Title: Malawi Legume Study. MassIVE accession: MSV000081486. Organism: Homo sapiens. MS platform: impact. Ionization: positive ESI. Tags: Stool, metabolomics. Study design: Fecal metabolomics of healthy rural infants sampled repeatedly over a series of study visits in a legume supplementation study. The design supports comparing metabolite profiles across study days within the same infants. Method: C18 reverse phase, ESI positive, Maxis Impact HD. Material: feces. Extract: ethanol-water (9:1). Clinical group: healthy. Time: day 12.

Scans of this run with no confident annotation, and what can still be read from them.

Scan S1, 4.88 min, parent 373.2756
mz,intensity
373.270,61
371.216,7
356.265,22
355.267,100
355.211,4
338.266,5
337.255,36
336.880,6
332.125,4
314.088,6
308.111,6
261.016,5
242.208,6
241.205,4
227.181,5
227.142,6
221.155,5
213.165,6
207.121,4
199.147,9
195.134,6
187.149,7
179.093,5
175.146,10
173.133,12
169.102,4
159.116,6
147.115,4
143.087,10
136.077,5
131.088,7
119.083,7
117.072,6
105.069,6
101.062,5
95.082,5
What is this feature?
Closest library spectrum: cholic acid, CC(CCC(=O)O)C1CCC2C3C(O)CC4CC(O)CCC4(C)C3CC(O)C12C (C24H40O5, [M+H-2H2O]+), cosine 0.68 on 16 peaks; too weak to name it. Formula candidates: C24H37O3+ (score 0.94, explains 53%). If C24H37O3+: fragments: 355.267 C24H35O2+, 337.255 C24H33O+, 227.181 C17H23+, 227.142 C16H19O+, 221.155 C14H21O2+, 213.165 C16H21+, 187.149 C14H19+, 173.133 C13H17+, 169.102 C13H13+, 143.087 C11H11+, 117.072 C9H9+, 105.069 C8H9+. Mass differences fit H2O to 355.267, 2 H2O to 337.255.

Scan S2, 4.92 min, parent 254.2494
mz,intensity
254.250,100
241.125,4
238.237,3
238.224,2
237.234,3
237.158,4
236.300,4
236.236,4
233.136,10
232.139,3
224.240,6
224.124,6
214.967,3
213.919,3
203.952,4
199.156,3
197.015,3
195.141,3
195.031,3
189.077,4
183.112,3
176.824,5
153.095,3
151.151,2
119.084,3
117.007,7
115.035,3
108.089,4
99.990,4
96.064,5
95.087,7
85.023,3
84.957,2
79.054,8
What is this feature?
Ion formula probably C16H32NO+. A better scan would help confirm this.

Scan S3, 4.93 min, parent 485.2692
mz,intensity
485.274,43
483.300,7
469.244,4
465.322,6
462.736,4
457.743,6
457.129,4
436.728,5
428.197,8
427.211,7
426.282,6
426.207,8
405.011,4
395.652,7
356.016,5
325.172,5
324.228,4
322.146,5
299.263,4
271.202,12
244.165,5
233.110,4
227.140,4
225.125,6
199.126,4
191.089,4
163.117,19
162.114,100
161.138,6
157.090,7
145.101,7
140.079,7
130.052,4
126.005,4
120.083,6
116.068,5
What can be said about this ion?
Ion formula probably C23H43NaO7P+. Another ion of the same compound would help confirm this. Some main peaks are unassigned, so the spectrum may be mixed.

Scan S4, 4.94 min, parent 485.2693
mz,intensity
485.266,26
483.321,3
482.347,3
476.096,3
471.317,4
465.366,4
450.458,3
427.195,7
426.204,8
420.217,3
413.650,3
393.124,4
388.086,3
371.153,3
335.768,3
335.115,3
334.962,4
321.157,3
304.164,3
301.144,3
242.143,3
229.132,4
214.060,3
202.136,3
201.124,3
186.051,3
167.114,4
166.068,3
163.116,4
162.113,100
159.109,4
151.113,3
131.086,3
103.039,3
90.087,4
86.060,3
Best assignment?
Ion formula probably C23H43NaO7P+. Another ion of the same compound would help confirm this. Some main peaks are unassigned, so the spectrum may be mixed.

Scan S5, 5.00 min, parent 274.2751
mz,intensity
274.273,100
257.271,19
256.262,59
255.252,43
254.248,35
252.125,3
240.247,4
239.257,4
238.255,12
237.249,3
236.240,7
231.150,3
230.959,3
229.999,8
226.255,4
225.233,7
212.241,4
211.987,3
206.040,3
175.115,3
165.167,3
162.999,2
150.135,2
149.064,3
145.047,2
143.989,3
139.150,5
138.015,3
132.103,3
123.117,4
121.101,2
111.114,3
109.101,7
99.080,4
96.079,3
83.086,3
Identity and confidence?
Ion formula probably C16H36NO2+.

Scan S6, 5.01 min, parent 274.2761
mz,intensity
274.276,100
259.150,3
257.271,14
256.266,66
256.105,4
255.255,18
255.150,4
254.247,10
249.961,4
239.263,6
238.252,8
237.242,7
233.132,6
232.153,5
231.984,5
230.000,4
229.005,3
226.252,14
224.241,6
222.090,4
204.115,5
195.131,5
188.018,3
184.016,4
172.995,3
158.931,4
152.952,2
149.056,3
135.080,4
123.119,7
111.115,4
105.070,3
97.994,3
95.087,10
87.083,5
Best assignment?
Ion formula probably C16H36NO2+. Estimated probability 0.60.
Annotated peaks: 274.276 = C16H36NO2+ (precursor) | 256.266 = C16H34NO+ | 123.119 = C9H15+ | 95.087 = C7H11+

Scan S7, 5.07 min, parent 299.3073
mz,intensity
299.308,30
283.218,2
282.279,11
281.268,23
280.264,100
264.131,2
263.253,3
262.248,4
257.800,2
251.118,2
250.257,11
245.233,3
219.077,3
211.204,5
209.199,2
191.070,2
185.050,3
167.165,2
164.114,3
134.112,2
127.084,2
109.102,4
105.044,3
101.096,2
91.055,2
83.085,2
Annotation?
C18H39N2O+; most likely C18H38N2O as [M+H]+. No structure assigned. Some main peaks are unassigned, so the spectrum may be mixed.

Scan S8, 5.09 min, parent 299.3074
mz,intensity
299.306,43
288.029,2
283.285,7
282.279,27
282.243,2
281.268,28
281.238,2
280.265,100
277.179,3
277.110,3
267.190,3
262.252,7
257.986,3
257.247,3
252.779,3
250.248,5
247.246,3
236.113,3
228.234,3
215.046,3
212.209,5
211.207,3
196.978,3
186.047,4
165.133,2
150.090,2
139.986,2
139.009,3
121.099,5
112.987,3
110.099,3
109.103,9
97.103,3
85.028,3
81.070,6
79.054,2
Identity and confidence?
C18H39N2O+; most likely C18H38N2O as [M+H]+. No structure assigned. Some main peaks are unassigned, so the spectrum may be mixed.

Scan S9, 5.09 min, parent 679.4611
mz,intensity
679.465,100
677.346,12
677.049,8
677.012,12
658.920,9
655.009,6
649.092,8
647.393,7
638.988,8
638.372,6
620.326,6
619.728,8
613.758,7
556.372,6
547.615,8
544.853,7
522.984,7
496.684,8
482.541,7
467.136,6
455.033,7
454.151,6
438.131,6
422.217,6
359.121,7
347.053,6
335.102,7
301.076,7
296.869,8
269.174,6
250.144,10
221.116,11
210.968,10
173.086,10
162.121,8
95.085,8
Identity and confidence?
Ion formula probably C33H68NaO12+. Another ion of the same compound would help confirm this.

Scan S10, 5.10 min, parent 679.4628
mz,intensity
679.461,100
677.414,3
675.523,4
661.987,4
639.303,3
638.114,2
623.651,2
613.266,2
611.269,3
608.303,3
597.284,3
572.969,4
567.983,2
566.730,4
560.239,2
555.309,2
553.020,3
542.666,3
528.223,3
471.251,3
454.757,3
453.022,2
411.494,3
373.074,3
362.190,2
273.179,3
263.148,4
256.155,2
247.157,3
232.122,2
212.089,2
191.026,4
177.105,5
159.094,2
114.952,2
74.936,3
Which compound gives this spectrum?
Ion formula probably C33H68NaO12+. Another ion of the same compound would help confirm this.

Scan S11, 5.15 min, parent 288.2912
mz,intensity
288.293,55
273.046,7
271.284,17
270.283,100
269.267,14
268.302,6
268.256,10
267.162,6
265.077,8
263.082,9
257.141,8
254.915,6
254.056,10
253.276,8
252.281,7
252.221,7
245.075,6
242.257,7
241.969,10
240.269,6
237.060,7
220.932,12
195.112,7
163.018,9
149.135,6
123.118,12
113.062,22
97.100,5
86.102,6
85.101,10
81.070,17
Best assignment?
C17H38NO2+; most likely C17H37NO2 as [M+H]+. No structure assigned. Estimated probability 0.74.
Annotated peaks: 288.293 = C17H38NO2+ (precursor) | 270.283 = C17H36NO+ | 240.269 = C16H34N+ | 149.135 = C11H17+ | 123.118 = C9H15+ | 85.101 = C6H13+ | 81.070 = C6H9+

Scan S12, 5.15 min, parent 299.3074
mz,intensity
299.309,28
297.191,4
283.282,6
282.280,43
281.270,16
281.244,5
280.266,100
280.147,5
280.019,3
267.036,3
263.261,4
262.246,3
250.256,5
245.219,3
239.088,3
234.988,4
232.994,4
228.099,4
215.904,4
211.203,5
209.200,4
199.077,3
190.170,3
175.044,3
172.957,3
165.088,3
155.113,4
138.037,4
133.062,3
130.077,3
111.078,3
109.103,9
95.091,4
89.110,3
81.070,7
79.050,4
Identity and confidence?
Ion formula probably C18H39N2O+. Some main peaks are unassigned, so the spectrum may be mixed.

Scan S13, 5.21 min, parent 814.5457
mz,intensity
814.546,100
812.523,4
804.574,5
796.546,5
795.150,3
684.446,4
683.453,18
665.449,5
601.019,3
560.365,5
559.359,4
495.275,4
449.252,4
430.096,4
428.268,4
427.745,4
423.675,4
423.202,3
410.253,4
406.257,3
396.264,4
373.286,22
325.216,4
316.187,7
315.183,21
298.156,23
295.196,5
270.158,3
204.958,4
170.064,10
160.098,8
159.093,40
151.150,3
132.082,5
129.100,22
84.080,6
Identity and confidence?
By mass alone: 151.150 C11H19+, 132.082 C9H10N+, 84.080 C5H10N+. Often a marker: 84.080 (lysine or pipecolate immonium); isomers are possible.

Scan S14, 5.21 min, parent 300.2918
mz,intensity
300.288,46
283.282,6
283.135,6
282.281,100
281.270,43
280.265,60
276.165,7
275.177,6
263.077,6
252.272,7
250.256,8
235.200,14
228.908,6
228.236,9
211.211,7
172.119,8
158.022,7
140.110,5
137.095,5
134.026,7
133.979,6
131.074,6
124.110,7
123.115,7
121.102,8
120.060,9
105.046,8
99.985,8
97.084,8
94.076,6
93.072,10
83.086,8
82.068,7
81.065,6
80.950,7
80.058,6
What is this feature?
The ion is C18H38NO2+.

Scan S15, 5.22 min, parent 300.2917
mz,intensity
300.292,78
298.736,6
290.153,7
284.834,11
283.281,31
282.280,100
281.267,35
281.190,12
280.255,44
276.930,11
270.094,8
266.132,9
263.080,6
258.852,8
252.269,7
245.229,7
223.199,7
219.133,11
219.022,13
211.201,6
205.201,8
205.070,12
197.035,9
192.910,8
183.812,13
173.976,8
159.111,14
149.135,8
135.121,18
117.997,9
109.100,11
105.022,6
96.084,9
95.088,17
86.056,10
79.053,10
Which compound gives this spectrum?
The ion is C18H38NO2+.

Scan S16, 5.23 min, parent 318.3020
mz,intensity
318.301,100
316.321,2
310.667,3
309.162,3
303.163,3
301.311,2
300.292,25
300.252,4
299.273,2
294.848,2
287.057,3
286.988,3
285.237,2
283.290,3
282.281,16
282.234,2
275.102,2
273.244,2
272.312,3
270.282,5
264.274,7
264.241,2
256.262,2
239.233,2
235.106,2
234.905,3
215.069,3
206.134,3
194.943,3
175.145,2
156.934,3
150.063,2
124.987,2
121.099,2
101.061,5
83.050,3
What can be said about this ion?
Ion formula probably C18H40NO3+. Estimated probability 0.86.
Annotated peaks: 318.301 = C18H40NO3+ (precursor) | 300.292 = C18H38NO2+ | 282.281 = C18H36NO+ | 273.244 = C16H33O3+ | 270.282 = C17H36NO+ | 256.262 = C16H34NO+ | 101.061 = C5H9O2+ | 83.050 = C5H7O+
